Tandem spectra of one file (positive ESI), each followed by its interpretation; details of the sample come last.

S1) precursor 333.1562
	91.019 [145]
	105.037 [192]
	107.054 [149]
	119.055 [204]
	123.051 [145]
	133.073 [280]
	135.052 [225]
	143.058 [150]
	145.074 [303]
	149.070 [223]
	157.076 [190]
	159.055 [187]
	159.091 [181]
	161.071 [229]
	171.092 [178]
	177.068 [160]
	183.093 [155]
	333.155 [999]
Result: Small ions: 171.092 C11H11N2+, 157.076 C10H9N2+. Eluted at 151 s.

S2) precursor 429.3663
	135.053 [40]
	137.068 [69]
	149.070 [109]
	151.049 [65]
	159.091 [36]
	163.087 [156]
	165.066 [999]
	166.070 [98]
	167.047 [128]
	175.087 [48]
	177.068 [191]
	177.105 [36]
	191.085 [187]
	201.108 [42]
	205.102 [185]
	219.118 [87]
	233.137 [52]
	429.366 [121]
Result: No confident match or formula. Eluted at 590 s.

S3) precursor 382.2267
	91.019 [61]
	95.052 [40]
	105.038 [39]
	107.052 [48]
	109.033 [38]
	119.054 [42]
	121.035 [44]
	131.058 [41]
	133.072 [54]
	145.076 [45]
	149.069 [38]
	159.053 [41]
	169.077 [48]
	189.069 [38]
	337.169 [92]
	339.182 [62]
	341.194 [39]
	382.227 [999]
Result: Small ions: 145.076 C9H9N2+. Eluted at 224 s.

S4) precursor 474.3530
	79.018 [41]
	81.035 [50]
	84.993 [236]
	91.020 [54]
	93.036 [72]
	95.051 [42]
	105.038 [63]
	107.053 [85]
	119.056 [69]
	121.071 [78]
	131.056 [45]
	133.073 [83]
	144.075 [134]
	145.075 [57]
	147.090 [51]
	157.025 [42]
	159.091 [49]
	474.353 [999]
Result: Small ions: 79.018 C5H3O+. Eluted at 356 s.

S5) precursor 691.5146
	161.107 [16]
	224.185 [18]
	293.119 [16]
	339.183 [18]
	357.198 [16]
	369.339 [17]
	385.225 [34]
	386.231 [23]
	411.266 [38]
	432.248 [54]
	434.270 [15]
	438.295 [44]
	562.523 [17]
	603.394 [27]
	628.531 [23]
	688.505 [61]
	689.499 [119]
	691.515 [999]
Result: Small ions: 161.107 C10H13N2+. Eluted at 605 s.

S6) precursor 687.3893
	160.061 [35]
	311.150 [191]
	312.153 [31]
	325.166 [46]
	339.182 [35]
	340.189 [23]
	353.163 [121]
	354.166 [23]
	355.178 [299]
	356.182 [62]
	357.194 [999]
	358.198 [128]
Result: Formula candidates: C34H59N2O10S+ (100% of fragment height). Eluted at 222 s.

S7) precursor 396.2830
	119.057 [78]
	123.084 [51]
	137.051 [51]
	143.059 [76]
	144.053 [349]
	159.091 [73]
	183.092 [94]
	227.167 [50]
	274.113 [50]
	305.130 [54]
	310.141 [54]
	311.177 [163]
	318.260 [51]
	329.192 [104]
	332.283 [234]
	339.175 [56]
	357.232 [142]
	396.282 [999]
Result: Not annotated. Eluted at 421 s.

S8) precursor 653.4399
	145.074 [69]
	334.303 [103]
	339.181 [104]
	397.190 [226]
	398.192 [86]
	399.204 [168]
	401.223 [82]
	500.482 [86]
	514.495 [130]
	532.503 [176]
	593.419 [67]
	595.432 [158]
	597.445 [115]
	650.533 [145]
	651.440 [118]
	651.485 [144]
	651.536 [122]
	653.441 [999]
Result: Neutral losses: C2H4O2 to 593.419. Eluted at 572 s.

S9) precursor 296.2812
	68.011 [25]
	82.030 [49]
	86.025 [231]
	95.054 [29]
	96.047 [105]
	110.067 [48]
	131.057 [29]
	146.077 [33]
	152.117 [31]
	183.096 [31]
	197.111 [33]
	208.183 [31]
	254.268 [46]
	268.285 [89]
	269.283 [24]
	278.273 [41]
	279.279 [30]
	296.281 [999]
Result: Neutral losses: CO to 268.285. Eluted at 483 s.

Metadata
Organism: Sarcophyton trocheliophorum
MS platform: maXis
Study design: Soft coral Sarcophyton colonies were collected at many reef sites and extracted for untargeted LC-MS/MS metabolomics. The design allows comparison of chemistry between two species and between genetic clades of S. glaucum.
Method: C18 reverse phase, ESI positive, maXis
Latitude and longitude as deposited: 7.18 N, 134.36 E
Extract: dichloromethane-methanol (1:1)
Material: soft coral tissue, dried
Dataset: Sarcophyton coral samples from Palau
